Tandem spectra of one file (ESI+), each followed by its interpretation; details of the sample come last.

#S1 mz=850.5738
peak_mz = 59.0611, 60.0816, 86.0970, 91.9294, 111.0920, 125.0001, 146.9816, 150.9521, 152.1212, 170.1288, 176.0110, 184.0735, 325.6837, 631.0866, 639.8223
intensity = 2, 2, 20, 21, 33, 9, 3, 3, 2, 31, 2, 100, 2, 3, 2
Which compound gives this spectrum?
By mass alone: 111.0920 C6H11N2+, 86.0970 C5H12N+. RT = 672 s

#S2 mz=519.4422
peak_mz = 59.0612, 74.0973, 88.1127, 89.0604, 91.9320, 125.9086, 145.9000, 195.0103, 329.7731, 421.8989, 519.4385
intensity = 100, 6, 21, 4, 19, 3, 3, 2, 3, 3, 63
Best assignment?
Ion formula probably C31H60NaO4+. This ion alone may not settle the call. Much of the strong signal is not assigned to this ion. RT = 677 s

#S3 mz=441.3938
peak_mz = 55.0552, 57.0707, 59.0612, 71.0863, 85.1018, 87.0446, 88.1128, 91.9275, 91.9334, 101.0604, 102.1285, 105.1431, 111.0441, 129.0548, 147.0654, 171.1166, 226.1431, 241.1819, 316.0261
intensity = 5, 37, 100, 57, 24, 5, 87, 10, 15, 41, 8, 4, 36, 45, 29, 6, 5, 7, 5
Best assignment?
C27H53O4+; most likely C27H52O4 as [M+H]+. No structure assigned. (p = 0.89). RT = 679 s.
Chance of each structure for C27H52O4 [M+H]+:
0.14 CCCCCCCCCCCCCOC(=O)CCCCC(=O)OCCCCCCCC (in silico)
0.86 none of these
Peaks:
241.1819: C14H25O3+
171.1166: C13H15+
147.0654: C6H11O4+
129.0548: C6H9O3+
111.0441: C6H7O2+
101.0604: C5H9O2+
87.0446: C4H7O2+
85.1018: C6H13+
71.0863: C5H11+
57.0707: C4H9+
55.0552: C4H7+

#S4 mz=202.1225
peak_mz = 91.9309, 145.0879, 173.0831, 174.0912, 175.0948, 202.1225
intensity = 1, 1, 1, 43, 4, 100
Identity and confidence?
[M+H]+ of C13H15NO; best candidate, uncertain: 6-ethoxy-2,4-dimethylquinoline, CCOc1ccc2nc(C)cc(C)c2c1. (p = 0.66). RT = 679 s.
Chance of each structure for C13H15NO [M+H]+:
0.66 6-ethoxy-2,4-dimethylquinoline, CCOc1ccc2nc(C)cc(C)c2c1
0.34 none of these
Peaks:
202.1225: C13H16NO+ (precursor)
174.0912: C11H12NO+ loss of C2H4

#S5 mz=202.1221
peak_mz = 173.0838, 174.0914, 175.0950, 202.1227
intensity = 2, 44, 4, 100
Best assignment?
[M+H]+ of C13H15NO; best candidate, uncertain: 6-ethoxy-2,4-dimethylquinoline, CCOc1ccc2nc(C)cc(C)c2c1. (p = 0.66). RT = 670 s.
Chance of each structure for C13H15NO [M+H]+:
0.66 6-ethoxy-2,4-dimethylquinoline, CCOc1ccc2nc(C)cc(C)c2c1
0.34 none of these
Peaks:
202.1227: C13H16NO+ (precursor)
174.0914: C11H12NO+ loss of C2H4

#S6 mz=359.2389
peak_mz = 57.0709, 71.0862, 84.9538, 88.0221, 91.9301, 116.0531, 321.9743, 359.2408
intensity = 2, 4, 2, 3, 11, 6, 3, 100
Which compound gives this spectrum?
Ion formula C17H36NaO6+; adduct and structure open. This ion alone may not settle the call. RT = 670 s

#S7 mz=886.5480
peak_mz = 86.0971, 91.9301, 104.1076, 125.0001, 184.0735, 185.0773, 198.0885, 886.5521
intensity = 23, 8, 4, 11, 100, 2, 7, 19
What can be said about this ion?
Ion formula probably C48H82NNaO10P+. This ion alone may not settle the call. (p = 0.56). RT = 674 s.
Peaks:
886.5521: C48H82NNaO10P+ (precursor)
86.0971: C5H12N+

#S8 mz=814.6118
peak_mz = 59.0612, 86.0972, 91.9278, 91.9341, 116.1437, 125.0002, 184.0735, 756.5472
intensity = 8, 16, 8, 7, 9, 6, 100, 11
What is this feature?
By mass alone: 116.1437 C7H18N+, 86.0972 C5H12N+, 59.0612 C2H7N2+. RT = 680 s

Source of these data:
Organism or sample type: Homo sapiens
MS platform: Q-Exactive
Preparation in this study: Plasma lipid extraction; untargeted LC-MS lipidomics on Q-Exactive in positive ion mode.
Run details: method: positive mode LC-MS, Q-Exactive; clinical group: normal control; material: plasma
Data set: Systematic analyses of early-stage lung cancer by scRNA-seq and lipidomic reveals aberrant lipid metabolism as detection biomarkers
